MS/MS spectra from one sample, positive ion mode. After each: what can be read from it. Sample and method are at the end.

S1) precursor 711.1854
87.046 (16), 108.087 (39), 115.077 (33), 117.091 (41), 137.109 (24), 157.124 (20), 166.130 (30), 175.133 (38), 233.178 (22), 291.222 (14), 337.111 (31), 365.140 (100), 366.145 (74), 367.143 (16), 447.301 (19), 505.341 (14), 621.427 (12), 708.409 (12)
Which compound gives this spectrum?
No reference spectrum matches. No confident formula. By mass alone: 137.109 C8H13N2+, 115.077 C6H11O2+. Retention time: 551 s.

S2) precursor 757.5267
117.092 (3, C6H13O2+), 157.107 (2), 175.136 (2), 184.075 (10), 185.079 (1), 186.124 (2, C11H17NNa+), 233.177 (1), 313.201 (1), 331.213 (1), 389.258 (3), 445.237 (1), 447.296 (3), 505.343 (3), 563.382 (3), 621.423 (3), 679.468 (2), 737.508 (1), 757.527 (100, C42H75N2NaO6P+ precursor)
Which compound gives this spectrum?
Ion formula probably C42H75N2NaO6P+. Another ion of the same compound would help confirm this. Confidence 0.87. Retention time: 563 s.

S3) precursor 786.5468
117.092 (4, C6H13O2+), 157.105 (2), 157.122 (2, C9H17O2+), 175.135 (3), 184.075 (9), 186.126 (3), 233.177 (2), 331.211 (2), 389.254 (4), 447.296 (5), 448.301 (1), 505.339 (5), 563.381 (4), 621.420 (4), 622.425 (1), 679.464 (3), 737.506 (2), 786.547 (100, C44H78NNaO7P+ precursor)
Best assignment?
Ion formula probably C44H78NNaO7P+. Another ion of the same compound would help confirm this. Confidence 0.76. Retention time: 576 s.

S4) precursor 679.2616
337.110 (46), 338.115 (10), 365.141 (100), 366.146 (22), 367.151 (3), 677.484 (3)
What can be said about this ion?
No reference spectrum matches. Candidate ion formulas, none certain: C33H43O15+ 0.36. Retention time: 489 s.

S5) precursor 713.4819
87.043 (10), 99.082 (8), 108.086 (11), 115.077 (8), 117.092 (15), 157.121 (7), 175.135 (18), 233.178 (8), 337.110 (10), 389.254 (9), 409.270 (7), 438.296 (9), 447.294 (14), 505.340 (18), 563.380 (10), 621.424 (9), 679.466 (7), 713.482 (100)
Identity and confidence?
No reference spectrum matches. No confident formula. By mass alone: 87.043 C4H7O2+. Retention time: 564 s.

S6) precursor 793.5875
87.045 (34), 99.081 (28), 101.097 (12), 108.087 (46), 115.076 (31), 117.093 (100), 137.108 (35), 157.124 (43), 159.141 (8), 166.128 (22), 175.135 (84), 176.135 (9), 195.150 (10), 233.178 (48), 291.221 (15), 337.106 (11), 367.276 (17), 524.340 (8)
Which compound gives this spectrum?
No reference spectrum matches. No confident formula. By mass alone: 137.108 C8H13N2+, 87.045 C4H7O2+. Retention time: 589 s.

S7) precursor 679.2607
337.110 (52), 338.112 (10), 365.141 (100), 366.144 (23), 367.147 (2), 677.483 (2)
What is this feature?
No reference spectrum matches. Candidate ion formulas, none certain: C33H43O15+ 0.37. Retention time: 491 s.

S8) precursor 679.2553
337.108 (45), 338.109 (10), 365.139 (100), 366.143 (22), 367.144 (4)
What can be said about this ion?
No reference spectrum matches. Candidate ion formulas, none certain: C40H39O10+ 0.17. Retention time: 586 s.

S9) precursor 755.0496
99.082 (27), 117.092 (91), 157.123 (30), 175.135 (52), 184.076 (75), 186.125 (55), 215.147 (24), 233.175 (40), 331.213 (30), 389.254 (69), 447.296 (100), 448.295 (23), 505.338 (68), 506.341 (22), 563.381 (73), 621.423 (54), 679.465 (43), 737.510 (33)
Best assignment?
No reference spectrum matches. No confident formula. By mass alone: 117.092 C6H13O2+. Retention time: 566 s.

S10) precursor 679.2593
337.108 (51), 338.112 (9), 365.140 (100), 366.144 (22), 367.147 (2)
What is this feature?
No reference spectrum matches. Candidate ion formulas, none certain: C33H43O15+ 0.28. Retention time: 554 s.

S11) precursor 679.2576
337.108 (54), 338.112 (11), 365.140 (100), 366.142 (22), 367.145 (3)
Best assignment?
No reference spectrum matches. Candidate ion formulas, none certain: C33H43O15+ 0.27; C31H44NaO15+ 0.09. Retention time: 556 s.

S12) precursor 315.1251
105.034 (34, C7H5O+), 106.038 (5), 149.061 (100, C9H9O2+), 150.065 (16)
Which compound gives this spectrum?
[M+H]+ of C18H18O5; probably Diethylene glycol dibenzoate, O=C(OCCOCCOC(=O)c1ccccc1)c1ccccc1 or a near isomer. Confidence 0.89. Retention time: 588 s.
Chance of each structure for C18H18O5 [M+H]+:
Diethylene glycol dibenzoate, O=C(OCCOCCOC(=O)c1ccccc1)c1ccccc1, p=0.45
other, p=0.55

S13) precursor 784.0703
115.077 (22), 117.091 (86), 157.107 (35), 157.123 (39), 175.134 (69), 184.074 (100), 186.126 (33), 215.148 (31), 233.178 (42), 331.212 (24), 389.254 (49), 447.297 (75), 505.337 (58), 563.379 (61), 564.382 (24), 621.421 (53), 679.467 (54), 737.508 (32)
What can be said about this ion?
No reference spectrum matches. No confident formula. By mass alone: 115.077 C6H11O2+. Retention time: 577 s.

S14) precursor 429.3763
81.070 (7, C6H9+), 95.086 (7, C7H11+), 109.102 (7, C8H13+), 123.117 (4, C9H15+), 133.101 (5, C10H13+), 135.117 (4, C10H15+), 157.103 (9), 159.118 (9, C12H15+), 173.136 (5), 175.113 (13, C12H15O+), 177.127 (4, C12H17O+), 187.151 (4), 211.151 (4), 271.209 (5), 393.353 (12, C29H45+), 411.365 (18, C29H47O+), 412.366 (8), 429.377 (100, C29H49O2+ precursor)
Which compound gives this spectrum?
Tentatively CCC(CCC(C)C1CCC2C3C(=O)C=C4CC(O)CCC4(C)C3CCC12C)C(C)C or a related isomer (C29H48O2, [M+H]+). Confidence 0.51. Retention time: 567 s.
Chance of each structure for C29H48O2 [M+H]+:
CCC(CCC(C)C1CCC2C3C(=O)C=C4CC(O)CCC4(C)C3CCC12C)C(C)C, p=0.35
CCC(CCC(C)C1CCC2C3C(C=O)=C4CC(O)CCC4(C)C3CCC12C)C(C)C, p=0.07
Stigmastane-3,6-dione, CCC(CCC(C)C1CCC2C3CC(=O)C4CC(=O)CCC4(C)C3CCC12C)C(C)C, p=0.05
other, p=0.53

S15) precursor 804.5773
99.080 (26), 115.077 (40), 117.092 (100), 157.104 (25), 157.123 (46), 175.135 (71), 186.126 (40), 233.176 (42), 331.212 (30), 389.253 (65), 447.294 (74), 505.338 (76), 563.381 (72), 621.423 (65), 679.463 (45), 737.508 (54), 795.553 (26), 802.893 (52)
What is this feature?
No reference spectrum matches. No confident formula. Retention time: 589 s.

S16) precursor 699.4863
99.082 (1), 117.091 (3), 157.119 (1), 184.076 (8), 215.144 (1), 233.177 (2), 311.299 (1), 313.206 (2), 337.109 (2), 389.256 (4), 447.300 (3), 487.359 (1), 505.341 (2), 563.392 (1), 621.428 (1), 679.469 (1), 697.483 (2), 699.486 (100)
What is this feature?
Ion formula probably C38H69NO8P+. The selected precursor is its M+1 isotope peak. Confidence 0.51. Retention time: 539 s.

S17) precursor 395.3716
81.069 (14, C6H9+), 95.087 (19, C7H11+), 107.089 (17), 109.103 (24, C8H13+), 117.072 (14), 119.086 (16, C9H11+), 131.087 (31, C10H11+), 133.103 (35, C10H13+), 135.118 (13, C10H15+), 145.102 (100, C11H13+), 147.118 (40, C11H15+), 157.103 (22), 159.119 (69), 161.133 (22, C12H17+), 173.134 (14), 199.149 (23, C15H19+), 213.166 (16), 395.371 (67, C29H47+ precursor)
What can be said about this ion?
Ion formula probably C29H47+. Class: Steroids and steroid derivatives. This scan alone may not settle the call. Confidence 0.85. Retention time: 557 s.
Chance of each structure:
Ikshusterol, CCC(CCC(C)C1CCC2C3C(O)C=C4CC(O)CCC4(C)C3CCC12C)C(C)C as [M+H-2H2O]+, p=0.13
Stigmast-4-ene-3,6-diol, CCC(CCC(C)C1CCC2C3CC(O)C4=CC(O)CCC4(C)C3CCC12C)C(C)C as [M+H-2H2O]+, p=0.03
CCC(CCC(C)C1CCC2C3C=CC4=CC=CCC4(C)C3CCC12C)C(C)C as [M+H]+, p=0.03
other, p=0.81

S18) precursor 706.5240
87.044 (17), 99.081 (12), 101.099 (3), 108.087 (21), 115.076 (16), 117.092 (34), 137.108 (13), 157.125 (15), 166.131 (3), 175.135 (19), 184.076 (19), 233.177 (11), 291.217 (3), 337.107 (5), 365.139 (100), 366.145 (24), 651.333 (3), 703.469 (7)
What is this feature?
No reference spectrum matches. No confident formula. By mass alone: 137.108 C8H13N2+, 87.044 C4H7O2+. Retention time: 553 s.

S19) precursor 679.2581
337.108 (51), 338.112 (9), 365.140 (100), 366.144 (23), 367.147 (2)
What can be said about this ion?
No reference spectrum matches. Candidate ion formulas, none certain: C33H43O15+ 0.26. Retention time: 522 s.

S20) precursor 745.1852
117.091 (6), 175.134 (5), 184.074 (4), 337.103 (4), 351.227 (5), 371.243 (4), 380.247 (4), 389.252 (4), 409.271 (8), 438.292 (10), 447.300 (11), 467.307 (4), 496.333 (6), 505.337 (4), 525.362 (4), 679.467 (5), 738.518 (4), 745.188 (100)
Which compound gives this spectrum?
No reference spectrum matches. No confident formula. Retention time: 593 s.

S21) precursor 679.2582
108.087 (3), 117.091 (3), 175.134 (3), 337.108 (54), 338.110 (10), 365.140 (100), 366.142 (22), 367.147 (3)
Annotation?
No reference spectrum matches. Candidate ion formulas, none certain: C33H43O15+ 0.39; C31H44NaO15+ 0.16. Retention time: 541 s.

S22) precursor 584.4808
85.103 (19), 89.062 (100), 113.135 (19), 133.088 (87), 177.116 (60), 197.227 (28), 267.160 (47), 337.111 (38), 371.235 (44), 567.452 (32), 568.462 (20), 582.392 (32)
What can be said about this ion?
Ion formula probably C30H66NO9+. This scan alone may not settle the call. Retention time: 486 s.

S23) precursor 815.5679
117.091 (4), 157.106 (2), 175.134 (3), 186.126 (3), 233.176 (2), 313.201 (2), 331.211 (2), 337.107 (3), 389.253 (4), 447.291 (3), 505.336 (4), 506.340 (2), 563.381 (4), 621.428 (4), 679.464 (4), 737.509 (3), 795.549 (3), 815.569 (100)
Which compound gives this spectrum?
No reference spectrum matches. No confident formula. Retention time: 587 s.

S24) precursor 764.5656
87.044 (17, C4H7O2+), 99.081 (16, C6H11O+), 101.099 (9), 108.087 (74), 115.077 (33), 117.092 (100, C6H13O2+), 118.095 (10), 137.107 (27), 157.124 (33, C9H17O2+), 159.140 (8), 166.129 (13), 175.134 (74, C9H19O3+), 176.137 (7), 184.076 (16, C12H10NO+), 233.178 (20), 291.222 (10), 367.269 (14), 425.314 (10, C25H46O3P+)
Which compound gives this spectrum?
A weak lead: PC O-36:6, C44H78NO7P, [M+H]+. This scan alone may not settle the call. Confidence 0.62. Retention time: 577 s.

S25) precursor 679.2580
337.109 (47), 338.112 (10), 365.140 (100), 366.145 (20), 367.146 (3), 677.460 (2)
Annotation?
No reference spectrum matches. Candidate ion formulas, none certain: C33H43O15+ 0.23. Retention time: 523 s.

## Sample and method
Source: Homo sapiens
MS platform: maXis
Preparation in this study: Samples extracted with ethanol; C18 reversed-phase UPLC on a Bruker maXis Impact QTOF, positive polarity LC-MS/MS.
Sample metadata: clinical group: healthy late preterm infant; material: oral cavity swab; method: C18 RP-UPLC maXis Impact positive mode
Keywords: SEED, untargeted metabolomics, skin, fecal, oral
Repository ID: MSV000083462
